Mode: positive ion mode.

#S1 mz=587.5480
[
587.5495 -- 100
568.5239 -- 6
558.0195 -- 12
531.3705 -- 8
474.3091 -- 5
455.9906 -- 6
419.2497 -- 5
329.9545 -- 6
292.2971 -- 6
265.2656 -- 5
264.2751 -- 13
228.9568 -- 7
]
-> Tentative composition C36H72N2NaO2+. Another ion of the same compound would help confirm this. Observed at 443 s.

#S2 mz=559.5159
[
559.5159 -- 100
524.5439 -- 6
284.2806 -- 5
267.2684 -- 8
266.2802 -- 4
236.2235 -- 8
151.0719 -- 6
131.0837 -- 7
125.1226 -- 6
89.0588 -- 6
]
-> Likely formula C34H68N2O2 ([M+Na]+, ion C34H68N2NaO2+). Another ion of the same compound would help confirm this. Observed at 446 s.
Annotated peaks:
  559.5159 C34H68N2NaO2+ precursor
  267.2684 C18H35O+
  151.0719 C7H12NaO2+

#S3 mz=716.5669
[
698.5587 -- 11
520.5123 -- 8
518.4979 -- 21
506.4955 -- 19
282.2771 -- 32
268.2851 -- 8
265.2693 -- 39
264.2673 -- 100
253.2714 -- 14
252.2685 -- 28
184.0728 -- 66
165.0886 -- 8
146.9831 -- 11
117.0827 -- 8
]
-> Mass differences fit H2O to 698.5587. No confident formula. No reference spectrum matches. Observed at 446 s.

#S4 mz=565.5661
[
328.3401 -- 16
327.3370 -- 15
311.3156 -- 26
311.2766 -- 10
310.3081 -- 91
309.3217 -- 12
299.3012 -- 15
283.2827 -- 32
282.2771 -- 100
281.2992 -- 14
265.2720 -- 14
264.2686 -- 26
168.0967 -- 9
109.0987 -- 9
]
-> Likely N-[2-(hexadecanoylamino)ethyl]octadecanamide, CCCCCCCCCCCCCCCCCC(=O)NCCNC(=O)CCCCCCCCCCCCCCC or a close isomer (C36H72N2O2, [M+H]+). Likely class: Fatty Acyls. This scan alone may not settle the call. Observed at 446 s.
Candidates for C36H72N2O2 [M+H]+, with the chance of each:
  N-[2-(hexadecanoylamino)ethyl]octadecanamide, CCCCCCCCCCCCCCCCCC(=O)NCCNC(=O)CCCCCCCCCCCCCCC: 0.74
  other: 0.26
Annotated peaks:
  327.3370 C20H43N2O+
  310.3081 C20H40NO+
  282.2771 C18H36NO+
  264.2686 C18H34N+

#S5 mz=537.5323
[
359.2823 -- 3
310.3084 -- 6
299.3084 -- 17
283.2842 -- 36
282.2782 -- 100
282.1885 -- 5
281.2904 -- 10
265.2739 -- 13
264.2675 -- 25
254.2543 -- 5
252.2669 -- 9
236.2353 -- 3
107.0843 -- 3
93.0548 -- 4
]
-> Tentative composition C34H69N2O2+. Observed at 447 s.
Candidates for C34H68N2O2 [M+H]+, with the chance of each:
  N-[2-(hexadecanoylamino)ethyl]hexadecanamide, CCCCCCCCCCCCCCCC(=O)NCCNC(=O)CCCCCCCCCCCCCCC: 0.33
  N-(2-aminoethyl)-N-hexadecanoylhexadecanamide, CCCCCCCCCCCCCCCC(=O)N(CCN)C(=O)CCCCCCCCCCCCCCC: 0.04
  other: 0.63
Annotated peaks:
  310.3084 C20H40NO+
  282.2782 C18H36NO+
  264.2675 C18H34N+
  252.2669 C17H34N+

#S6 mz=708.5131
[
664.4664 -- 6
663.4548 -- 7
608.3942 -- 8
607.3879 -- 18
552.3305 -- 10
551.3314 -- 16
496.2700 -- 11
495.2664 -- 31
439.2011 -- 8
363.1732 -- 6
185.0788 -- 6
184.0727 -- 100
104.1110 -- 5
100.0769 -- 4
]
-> A weak lead: PS O-31:0, C37H74NO9P, [M+H]+. This scan alone may not settle the call. Observed at 449 s.
Annotated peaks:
  663.4548 C35H68O9P+
  552.3305 C26H51NO9P+
  551.3314 C27H52O9P+
  184.0727 C5H15NO4P+
  100.0769 C5H10NO+

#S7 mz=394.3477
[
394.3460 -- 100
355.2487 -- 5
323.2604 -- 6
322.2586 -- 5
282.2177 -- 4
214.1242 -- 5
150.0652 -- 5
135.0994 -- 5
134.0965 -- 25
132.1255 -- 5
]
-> Ion formula C28H44N+; adduct and structure open. This scan alone may not settle the call. Observed at 450 s.

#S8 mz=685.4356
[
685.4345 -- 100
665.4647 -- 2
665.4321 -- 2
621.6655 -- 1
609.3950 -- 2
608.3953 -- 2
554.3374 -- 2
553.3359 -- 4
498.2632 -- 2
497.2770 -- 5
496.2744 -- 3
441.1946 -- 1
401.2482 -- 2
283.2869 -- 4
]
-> Tentative composition C42H63NaO4P+. Another ion of the same compound would help confirm this. Observed at 451 s.

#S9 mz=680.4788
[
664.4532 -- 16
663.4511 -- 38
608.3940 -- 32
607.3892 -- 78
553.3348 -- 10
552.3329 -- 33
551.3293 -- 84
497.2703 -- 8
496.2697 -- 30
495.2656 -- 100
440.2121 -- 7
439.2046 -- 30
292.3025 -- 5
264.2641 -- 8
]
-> Likely Tris(2,4-di-tert-butylphenyl)phosphate, CC(C)(C)c1ccc(OP(=O)(Oc2ccc(C(C)(C)C)cc2C(C)(C)C)Oc2ccc(C(C)(C)C)cc2C(C)(C)C)c(C(C)(C)C)c1 (C42H63O4P, [M+NH4]+). Likely class: Organic phosphoric acids and derivatives. Observed at 451 s.
Candidates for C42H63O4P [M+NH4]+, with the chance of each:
  Tris(2,4-di-tert-butylphenyl)phosphate, CC(C)(C)c1ccc(OP(=O)(Oc2ccc(C(C)(C)C)cc2C(C)(C)C)Oc2ccc(C(C)(C)C)cc2C(C)(C)C)c(C(C)(C)C)c1: 0.79
  other: 0.21
Annotated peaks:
  663.4511 C42H64O4P+
  607.3892 C38H56O4P+
  551.3293 C34H48O4P+
  495.2656 C30H40O4P+
  439.2046 C26H32O4P+

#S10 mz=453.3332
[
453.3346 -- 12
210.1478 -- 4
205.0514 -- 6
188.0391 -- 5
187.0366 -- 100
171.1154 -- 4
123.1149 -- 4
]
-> Tentative composition C28H46NaO3+. Observed at 453 s.
Candidates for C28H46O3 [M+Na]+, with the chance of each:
  Cc1c(O)cc2c(c1C=O)OC(C)(CCCC(C)CCCC(C)CCCC(C)C)CC2: 0.11
  Cc1cc(O)c(C=O)c2c1OC(C)(CCCC(C)CCCC(C)CCCC(C)C)CC2: 0.10
  CC(=O)c1c(O)ccc2c1OC(C)(CCCC(C)CCCC(C)CCCC(C)C)CC2: 0.06
  CC(=O)c1cc2c(cc1O)OC(C)(CCCC(C)CCCC(C)CCCC(C)C)CC2: 0.04
  other: 0.69
Annotated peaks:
  453.3346 C28H46NaO3+ precursor
  187.0366 C9H8NaO3+

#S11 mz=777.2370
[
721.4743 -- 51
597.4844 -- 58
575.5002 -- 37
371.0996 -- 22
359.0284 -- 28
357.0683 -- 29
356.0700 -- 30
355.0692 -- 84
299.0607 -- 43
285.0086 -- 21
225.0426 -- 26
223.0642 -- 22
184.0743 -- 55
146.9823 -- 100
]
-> Likely siloxane background ion. This scan alone may not settle the call. Observed at 453 s.

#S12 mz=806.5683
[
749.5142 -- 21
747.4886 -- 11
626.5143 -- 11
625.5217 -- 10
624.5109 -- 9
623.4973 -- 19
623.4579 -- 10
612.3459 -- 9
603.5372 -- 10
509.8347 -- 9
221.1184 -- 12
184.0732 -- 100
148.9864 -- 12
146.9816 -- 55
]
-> Likely the lipid PC 38:6 (C46H80NO8P, [M+H]+). Observed at 457 s.
Annotated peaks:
  749.5142 C43H74O8P+
  747.4886 C43H72O8P+
  625.5217 C41H69O4+
  603.5372 C39H71O4+
  221.1184 C13H17O3+
  184.0732 C5H15NO4P+

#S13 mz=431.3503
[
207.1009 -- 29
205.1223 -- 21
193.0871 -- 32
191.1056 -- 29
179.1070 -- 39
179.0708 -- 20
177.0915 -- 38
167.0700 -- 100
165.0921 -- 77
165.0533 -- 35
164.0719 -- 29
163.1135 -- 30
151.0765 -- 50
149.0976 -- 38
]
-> Tentative composition C28H47O3+. Observed at 457 s.
Candidates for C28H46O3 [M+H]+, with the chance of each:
  CC1=C(C)C2=C(CCC(C)(CCCC(C)CCCC(C)CCCC(C)C)O2)C(=O)C1=O: 0.11
  CC(=CCC1=C(O)C(C)=C(C)C(=O)C1=O)CCCC(C)CCCC(C)CCCC(C)C: 0.06
  Cc1c(O)cc2c(c1C)OC(C)(CCCC(C)CCCC(C)CCCC(C)C)CC2=O: 0.05
  Cc1c(O)cc2c(c1C=O)OC(C)(CCCC(C)CCCC(C)CCCC(C)C)CC2: 0.03
  other: 0.75
Annotated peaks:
  207.1009 C12H15O3+
  205.1223 C13H17O2+
  193.0871 C11H13O3+
  191.1056 C12H15O2+
  179.1070 C11H15O2+
  179.0708 C10H11O3+
  177.0915 C11H13O2+
  167.0700 C9H11O3+
  165.0921 C10H13O2+
  165.0533 C9H9O3+
  151.0765 C9H11O2+

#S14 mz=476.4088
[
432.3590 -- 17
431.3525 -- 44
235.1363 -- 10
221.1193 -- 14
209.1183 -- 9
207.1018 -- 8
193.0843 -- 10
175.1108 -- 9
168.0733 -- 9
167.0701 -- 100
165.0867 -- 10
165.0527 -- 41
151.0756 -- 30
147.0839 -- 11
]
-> Tentative composition C30H54NO3+. Observed at 464 s.
Annotated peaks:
  431.3525 C28H47O3+
  209.1183 C12H17O3+
  207.1018 C12H15O3+
  193.0843 C11H13O3+
  175.1108 C12H15O+
  167.0701 C9H11O3+
  151.0756 C9H11O2+

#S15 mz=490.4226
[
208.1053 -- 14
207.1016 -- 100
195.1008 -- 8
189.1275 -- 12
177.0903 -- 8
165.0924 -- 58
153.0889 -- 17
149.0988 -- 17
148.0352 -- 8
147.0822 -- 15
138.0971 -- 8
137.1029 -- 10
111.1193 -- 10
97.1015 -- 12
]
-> Ion formula C31H56NO3+; adduct and structure open. This scan alone may not settle the call. Observed at 468 s.

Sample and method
Species: Mus musculus
MS platform: impact
Study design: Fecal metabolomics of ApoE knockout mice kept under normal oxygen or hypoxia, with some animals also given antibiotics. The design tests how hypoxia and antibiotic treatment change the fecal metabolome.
Genotype: ApoE knockout
Material: feces
Project: ApoE-Knockout Mice Hypoxia Antibiotics
Tags: Fecal, Mouse, Hypoxia
Repository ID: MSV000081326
